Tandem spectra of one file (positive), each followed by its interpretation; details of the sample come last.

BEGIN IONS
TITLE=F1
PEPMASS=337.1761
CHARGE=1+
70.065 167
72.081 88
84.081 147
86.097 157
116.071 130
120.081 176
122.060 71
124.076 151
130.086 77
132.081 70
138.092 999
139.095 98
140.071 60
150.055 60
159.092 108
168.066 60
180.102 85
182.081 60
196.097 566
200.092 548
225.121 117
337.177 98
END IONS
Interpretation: Likely formula C17H24N2O5 ([M+H]+, ion C17H25N2O5+). A better scan would help confirm this. Eluted at 2.5 min.
Peaks: m/z 70.065 C4H8N+; m/z 72.081 C4H10N+; m/z 84.081 C5H10N+; m/z 86.097 C5H12N+; m/z 116.071 C5H10NO2+; m/z 120.081 C8H10N+; m/z 122.060 C7H8NO+; m/z 124.076 C7H10NO+; m/z 130.086 C6H12NO2+; m/z 132.081 C9H10N+; m/z 138.092 C8H12NO+ (loss of C9H13NO4); m/z 140.071 C7H10NO2+ (loss of C10H15NO3); m/z 150.055 C8H8NO2+ (loss of C9H17NO3); m/z 159.092 C10H11N2+ (loss of C7H14O5); m/z 168.066 C8H10NO3+ (loss of C9H15NO2); m/z 180.102 C10H14NO2+ (loss of C7H11NO3); m/z 182.081 C9H12NO3+ (loss of C8H13NO2); m/z 196.097 C10H14NO3+ (loss of C7H11NO2); m/z 200.092 C9H14NO4+ (loss of C8H11NO); m/z 337.177 precursor
Chance of each structure for C17H24N2O5 [M+H]+: 0.16 C[N+](C)(C)CC(CC(=O)[O-])OC(=O)CCC(=O)Nc1ccccc1 (in silico); 0.84 none of these

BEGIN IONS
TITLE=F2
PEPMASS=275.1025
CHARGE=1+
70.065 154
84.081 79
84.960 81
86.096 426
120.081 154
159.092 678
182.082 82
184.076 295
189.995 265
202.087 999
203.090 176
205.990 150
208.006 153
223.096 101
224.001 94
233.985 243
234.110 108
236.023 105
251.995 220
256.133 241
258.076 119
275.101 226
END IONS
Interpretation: Best ion formula, uncertain: C14H15N2O4+. Eluted at 2.5 min.
Peaks: m/z 70.065 C4H8N+; m/z 84.081 C5H10N+ (loss of C9H5NO4); m/z 120.081 C8H10N+ (loss of C6H5NO4); m/z 159.092 C10H11N2+ (loss of C4H4O4); m/z 182.082 C9H12NO3+ (loss of C5H3NO); m/z 184.076 C12H10NO+ (loss of C2H5NO3); m/z 202.087 C12H12NO2+ (loss of C2H3NO2); m/z 258.076 C14H12NO4+ (loss of NH3); m/z 275.101 precursor

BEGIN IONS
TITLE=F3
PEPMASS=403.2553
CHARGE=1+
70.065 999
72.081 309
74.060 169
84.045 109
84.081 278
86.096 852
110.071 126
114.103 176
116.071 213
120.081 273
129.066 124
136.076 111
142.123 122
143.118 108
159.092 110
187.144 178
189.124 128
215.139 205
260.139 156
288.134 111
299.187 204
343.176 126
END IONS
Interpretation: Likely formula C18H34N4O6 ([M+H]+, ion C18H35N4O6+). Eluted at 2.5 min.
Peaks: m/z 70.065 C4H8N+; m/z 72.081 C4H10N+; m/z 74.060 C3H8NO+; m/z 84.045 C4H6NO+; m/z 84.081 C5H10N+; m/z 86.096 C5H12N+; m/z 110.071 C5H8N3+; m/z 114.103 C5H12N3+; m/z 116.071 C5H10NO2+; m/z 120.081 C8H10N+; m/z 129.066 C5H9N2O2+; m/z 136.076 C8H10NO+; m/z 142.123 C8H16NO+; m/z 143.118 C7H15N2O+; m/z 159.092 C10H11N2+; m/z 187.144 C9H19N2O2+; m/z 189.124 C8H17N2O3+; m/z 215.139 C10H19N2O3+ (loss of C8H16N2O3)

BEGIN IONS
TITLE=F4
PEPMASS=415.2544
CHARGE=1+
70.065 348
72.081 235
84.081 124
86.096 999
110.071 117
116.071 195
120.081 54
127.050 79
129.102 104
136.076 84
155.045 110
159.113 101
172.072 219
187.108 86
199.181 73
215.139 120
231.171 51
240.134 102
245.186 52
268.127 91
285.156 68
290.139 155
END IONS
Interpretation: Likely formula C19H34N4O6 ([M+H]+, ion C19H35N4O6+). A better scan would help confirm this. Eluted at 2.5 min.
Peaks: m/z 70.065 C4H8N+; m/z 72.081 C4H10N+; m/z 84.081 C5H10N+; m/z 86.096 C5H12N+; m/z 110.071 C5H8N3+; m/z 116.071 C5H10NO2+; m/z 120.081 C8H10N+; m/z 127.050 C5H7N2O2+; m/z 129.102 C6H13N2O+; m/z 136.076 C8H10NO+; m/z 155.045 C6H7N2O3+; m/z 159.113 C7H15N2O2+; m/z 172.072 C6H10N3O3+; m/z 187.108 C8H15N2O3+; m/z 199.181 C11H23N2O+; m/z 215.139 C10H19N2O3+; m/z 231.171 C11H23N2O3+ (loss of C8H12N2O3); m/z 240.134 C11H18N3O3+ (loss of C8H17NO3); m/z 245.186 C12H25N2O3+ (loss of C7H10N2O3); m/z 285.156 C12H21N4O4+ (loss of C7H14O2); m/z 290.139 C16H20NO4+ (loss of C3H15N3O2)

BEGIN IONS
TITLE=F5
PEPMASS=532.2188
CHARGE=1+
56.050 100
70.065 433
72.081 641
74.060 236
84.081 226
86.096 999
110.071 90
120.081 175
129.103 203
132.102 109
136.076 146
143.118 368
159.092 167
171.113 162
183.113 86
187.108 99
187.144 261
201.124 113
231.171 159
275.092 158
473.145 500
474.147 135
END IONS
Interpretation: Losses from the precursor: C3H9N to 473.145. By mass alone: 171.113 C8H15N2O2+, 159.092 C10H11N2+, 143.118 C7H15N2O+, 136.076 C8H10NO+, 132.102 C6H14NO2+, 129.103 C6H13N2O+, 120.081 C8H10N+, 110.071 C5H8N3+, 86.096 C5H12N+, 84.081 C5H10N+, 74.060 C3H8NO+, 72.081 C4H10N+, 70.065 C4H8N+, 56.050 C3H6N+. Often a marker: 159.092 (tryptophan immonium), 120.081 (phenylalanine immonium), 86.096 (leucine or isoleucine immonium); isomers are possible. Tentative formulas, best first: C28H30N5O6+ (96% of fragment height). Eluted at 2.5 min.

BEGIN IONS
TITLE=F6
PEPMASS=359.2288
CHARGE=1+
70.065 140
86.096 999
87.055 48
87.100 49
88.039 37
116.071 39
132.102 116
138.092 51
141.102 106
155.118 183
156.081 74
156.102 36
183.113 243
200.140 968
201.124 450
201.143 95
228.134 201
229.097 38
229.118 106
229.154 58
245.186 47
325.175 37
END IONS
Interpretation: Tentatively Asn-Leu-Ile, CCC(C)C(NC(=O)C(CC(C)C)NC(=O)C(N)CC(N)=O)C(=O)O or a related isomer (C16H30N4O5, [M+H]+). Class: Polypeptides. Eluted at 2.5 min.
Peaks: m/z 70.065 C4H8N+; m/z 86.096 C5H12N+; m/z 87.055 C3H7N2O+; m/z 132.102 C6H14NO2+; m/z 138.092 C8H12NO+; m/z 141.102 C7H13N2O+; m/z 155.118 C8H15N2O+; m/z 156.081 C11H10N+; m/z 183.113 C9H15N2O2+ (loss of C7H16N2O3); m/z 200.140 C9H18N3O2+ (loss of C7H13NO3); m/z 201.124 C9H17N2O3+ (loss of C7H14N2O2); m/z 228.134 C10H18N3O3+ (loss of C6H13NO2); m/z 229.118 C10H17N2O4+ (loss of C6H14N2O); m/z 229.154 C11H21N2O3+ (loss of C5H10N2O2); m/z 245.186 C12H25N2O3+ (loss of C4H6N2O2)

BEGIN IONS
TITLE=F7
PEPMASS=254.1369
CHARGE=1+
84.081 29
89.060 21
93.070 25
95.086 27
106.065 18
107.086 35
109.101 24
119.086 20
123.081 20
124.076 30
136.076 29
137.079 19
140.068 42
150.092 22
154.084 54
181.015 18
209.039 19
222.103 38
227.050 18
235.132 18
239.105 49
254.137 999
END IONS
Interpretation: By mass alone: 124.076 C7H10NO+, 119.086 C9H11+, 109.101 C8H13+, 107.086 C8H11+, 106.065 C7H8N+, 95.086 C7H11+, 93.070 C7H9+, 89.060 C4H9O2+, 84.081 C5H10N+. Often a marker: 89.060 (polyethylene glycol unit), 84.081 (lysine or pipecolate immonium); isomers are possible. Eluted at 2.5 min.

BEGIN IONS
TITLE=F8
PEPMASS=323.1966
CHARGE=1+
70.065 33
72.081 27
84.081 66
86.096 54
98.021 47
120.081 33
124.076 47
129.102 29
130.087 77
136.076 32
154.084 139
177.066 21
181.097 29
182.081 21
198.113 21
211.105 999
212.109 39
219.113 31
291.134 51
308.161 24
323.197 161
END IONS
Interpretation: Best ion formula, uncertain: C17H27N2O4+. A better scan would help confirm this. Much of the strong signal is not assigned to this ion. Eluted at 2.5 min.

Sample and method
Organism: Homo sapiens
Instrument: Q Exactive
Preparation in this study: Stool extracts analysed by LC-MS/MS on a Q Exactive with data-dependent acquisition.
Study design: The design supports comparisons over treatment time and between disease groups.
Material: feces
Time: week 2
Clinical group: Crohn's disease
Project: Untargeted Metabolomics Samples UCSD
MassIVE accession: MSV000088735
